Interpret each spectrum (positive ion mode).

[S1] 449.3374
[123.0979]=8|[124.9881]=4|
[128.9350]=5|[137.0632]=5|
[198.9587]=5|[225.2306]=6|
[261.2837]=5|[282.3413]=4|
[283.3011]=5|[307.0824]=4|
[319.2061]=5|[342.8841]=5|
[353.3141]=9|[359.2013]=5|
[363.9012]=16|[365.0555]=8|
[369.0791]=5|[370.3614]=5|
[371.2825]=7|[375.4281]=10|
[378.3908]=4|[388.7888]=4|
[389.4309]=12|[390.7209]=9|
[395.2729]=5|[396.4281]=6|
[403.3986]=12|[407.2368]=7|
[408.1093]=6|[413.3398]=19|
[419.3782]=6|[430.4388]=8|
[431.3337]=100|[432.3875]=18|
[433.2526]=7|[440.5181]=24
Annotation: Tentative composition C26H45N2O4+. Some main peaks are unassigned, so the spectrum may be mixed. RT = 13.7 min

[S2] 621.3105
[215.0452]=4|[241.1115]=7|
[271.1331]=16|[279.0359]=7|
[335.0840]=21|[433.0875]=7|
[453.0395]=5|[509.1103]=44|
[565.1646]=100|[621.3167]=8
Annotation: The ion is C33H51O7P2+. A better scan would help confirm this. Some main peaks are unassigned, so the spectrum may be mixed. RT = 13.7 min

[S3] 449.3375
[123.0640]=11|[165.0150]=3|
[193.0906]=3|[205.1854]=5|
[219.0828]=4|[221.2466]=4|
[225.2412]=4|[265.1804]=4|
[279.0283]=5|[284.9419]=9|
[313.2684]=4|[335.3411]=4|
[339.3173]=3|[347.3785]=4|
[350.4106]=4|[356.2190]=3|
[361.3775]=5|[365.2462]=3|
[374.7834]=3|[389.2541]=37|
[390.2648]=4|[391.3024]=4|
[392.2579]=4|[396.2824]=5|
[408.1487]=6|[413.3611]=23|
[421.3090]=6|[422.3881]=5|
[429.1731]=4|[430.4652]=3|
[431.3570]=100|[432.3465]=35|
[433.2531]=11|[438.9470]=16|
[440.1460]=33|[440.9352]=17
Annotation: Tentative composition C26H45N2O4+. A better scan would help confirm this. Some main peaks are unassigned, so the spectrum may be mixed. RT = 14.1 min

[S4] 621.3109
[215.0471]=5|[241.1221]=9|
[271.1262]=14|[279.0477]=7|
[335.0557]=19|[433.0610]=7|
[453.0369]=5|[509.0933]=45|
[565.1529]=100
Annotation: The ion is C33H51O7P2+. A better scan would help confirm this. Some main peaks are unassigned, so the spectrum may be mixed. RT = 14.2 min

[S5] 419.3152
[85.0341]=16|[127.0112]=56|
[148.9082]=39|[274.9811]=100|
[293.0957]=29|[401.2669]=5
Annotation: Tentative composition C26H43O4+. A better scan would help confirm this. Some main peaks are unassigned, so the spectrum may be mixed. RT = 14.2 min

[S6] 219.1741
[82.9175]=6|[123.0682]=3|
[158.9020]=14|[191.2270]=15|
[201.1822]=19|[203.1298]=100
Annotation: The ion is C15H23O+. A better scan would help confirm this. Some main peaks are unassigned, so the spectrum may be mixed. RT = 14.2 min

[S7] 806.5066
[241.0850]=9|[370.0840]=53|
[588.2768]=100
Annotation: Tentative composition C48H69N3NaO6+. A better scan would help confirm this. Some main peaks are unassigned, so the spectrum may be mixed. RT = 14.2 min

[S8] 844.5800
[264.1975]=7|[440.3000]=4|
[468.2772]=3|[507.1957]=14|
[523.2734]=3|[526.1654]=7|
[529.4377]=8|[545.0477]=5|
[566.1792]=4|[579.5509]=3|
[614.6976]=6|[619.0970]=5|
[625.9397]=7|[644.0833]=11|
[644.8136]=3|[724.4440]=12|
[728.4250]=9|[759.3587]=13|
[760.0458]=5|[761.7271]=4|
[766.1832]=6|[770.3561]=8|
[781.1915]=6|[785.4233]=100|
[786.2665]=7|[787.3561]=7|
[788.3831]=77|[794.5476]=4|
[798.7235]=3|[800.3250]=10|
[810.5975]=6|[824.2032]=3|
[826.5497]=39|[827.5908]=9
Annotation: Tentative composition C49H83NO8P+. A better scan would help confirm this. Some main peaks are unassigned, so the spectrum may be mixed. RT = 14.2 min

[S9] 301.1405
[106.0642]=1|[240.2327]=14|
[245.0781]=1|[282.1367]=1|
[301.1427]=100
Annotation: Tentative composition C16H22NaO4+. RT = 14.3 min

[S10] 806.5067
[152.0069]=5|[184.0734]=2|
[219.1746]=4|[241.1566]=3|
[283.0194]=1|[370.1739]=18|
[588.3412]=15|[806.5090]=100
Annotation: [M+Na]+ of C48H69N3O6; a weak lead is CC(C)Cc1cc(Cn2c(=O)n(Cc3cc(CC(C)C)c(O)c(C(C)(C)C)c3)c(=O)n(Cc3cc(CC(C)C)c(O)c(C(C)(C)C)c3)c2=O)cc(C(C)(C)C)c1O or something close to it. Class: Benzene and substituted derivatives. (p = 0.51). RT = 14.4 min.
Possible structures for C48H69N3O6 [M+Na]+ (probability): Irganox 3114, CC(C)(C)c1cc(Cn2c(=O)n(Cc3cc(C(C)(C)C)c(O)c(C(C)(C)C)c3)c(=O)n(Cc3cc(C(C)(C)C)c(O)c(C(C)(C)C)c3)c2=O)cc(C(C)(C)C)c1O (30%); CC(C)Cc1cc(Cn2c(=O)n(Cc3cc(CC(C)C)c(O)c(C(C)(C)C)c3)c(=O)n(Cc3cc(CC(C)C)c(O)c(C(C)(C)C)c3)c2=O)cc(C(C)(C)C)c1O (3%); none of these (67%)

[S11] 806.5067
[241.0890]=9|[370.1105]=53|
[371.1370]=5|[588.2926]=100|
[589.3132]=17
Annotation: Tentative composition C48H69N3NaO6+. A better scan would help confirm this. RT = 14.4 min

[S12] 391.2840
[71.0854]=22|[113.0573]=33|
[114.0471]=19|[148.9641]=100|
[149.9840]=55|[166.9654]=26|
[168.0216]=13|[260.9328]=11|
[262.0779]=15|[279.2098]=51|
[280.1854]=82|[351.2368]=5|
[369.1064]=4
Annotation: Tentative composition C24H39O4+. A better scan would help confirm this. Some main peaks are unassigned, so the spectrum may be mixed. RT = 14.4 min

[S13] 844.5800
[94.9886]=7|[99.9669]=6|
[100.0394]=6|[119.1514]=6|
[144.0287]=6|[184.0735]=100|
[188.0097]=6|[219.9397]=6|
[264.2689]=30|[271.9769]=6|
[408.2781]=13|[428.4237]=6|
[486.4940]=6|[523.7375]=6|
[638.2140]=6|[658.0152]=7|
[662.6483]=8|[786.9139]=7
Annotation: Tentative composition C49H83NO8P+. A better scan would help confirm this. (p = 0.72). RT = 14.4 min

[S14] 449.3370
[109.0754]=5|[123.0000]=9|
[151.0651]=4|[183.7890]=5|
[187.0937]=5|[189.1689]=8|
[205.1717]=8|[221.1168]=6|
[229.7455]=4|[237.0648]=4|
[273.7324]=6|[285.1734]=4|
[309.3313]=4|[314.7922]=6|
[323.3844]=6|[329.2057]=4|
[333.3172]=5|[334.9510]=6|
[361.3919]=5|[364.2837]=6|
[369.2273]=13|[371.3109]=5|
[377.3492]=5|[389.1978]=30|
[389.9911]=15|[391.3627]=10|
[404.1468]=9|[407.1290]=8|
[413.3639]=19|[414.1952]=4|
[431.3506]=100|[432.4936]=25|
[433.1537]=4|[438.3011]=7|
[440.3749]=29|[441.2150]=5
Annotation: Tentative composition C26H45N2O4+. A better scan would help confirm this. Some main peaks are unassigned, so the spectrum may be mixed. RT = 14.5 min

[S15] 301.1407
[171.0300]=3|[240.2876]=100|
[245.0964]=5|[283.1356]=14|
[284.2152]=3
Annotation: Tentative composition C16H22NaO4+. A better scan would help confirm this. Some main peaks are unassigned, so the spectrum may be mixed. RT = 14.9 min

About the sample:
MS platform: LTQ Velos ETD
Run type: pooled QC
Method: LC-MS/MS lipidomics positive mode
Dataset: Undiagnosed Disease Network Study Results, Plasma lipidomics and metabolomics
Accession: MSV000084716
